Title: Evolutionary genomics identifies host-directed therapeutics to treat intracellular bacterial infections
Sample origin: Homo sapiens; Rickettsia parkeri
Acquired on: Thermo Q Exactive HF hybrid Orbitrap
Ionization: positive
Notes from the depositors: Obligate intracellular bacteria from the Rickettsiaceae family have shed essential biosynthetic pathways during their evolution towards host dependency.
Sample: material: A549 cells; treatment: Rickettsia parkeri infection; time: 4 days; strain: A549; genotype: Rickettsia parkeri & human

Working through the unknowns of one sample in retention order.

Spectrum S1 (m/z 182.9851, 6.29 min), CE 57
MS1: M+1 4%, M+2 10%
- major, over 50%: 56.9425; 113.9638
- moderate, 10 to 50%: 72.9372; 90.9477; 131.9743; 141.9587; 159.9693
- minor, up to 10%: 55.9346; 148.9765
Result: Likely inorganic or metal-containing ion. (p = 0.80)

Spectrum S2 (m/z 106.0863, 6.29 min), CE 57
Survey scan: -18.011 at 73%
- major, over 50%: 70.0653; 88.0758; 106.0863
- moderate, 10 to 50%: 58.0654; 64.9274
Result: Likely Diethanolamine, OCCNCCO or a close isomer (C4H11NO2, [M+H]+). Class: Organonitrogen compounds. (p = 0.84).
Ranked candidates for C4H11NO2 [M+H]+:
Diethanolamine, OCCNCCO 0.44
other 0.56
Peak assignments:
58.0654 C3H8N+
70.0653 C4H8N+
88.0758 C4H10NO+
106.0863 C4H12NO2+ (precursor)

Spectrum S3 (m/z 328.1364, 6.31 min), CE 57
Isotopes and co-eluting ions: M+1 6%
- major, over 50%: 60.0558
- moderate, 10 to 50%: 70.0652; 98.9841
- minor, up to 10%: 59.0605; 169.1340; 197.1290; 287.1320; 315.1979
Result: Small ions: 70.0652 C4H8N+.
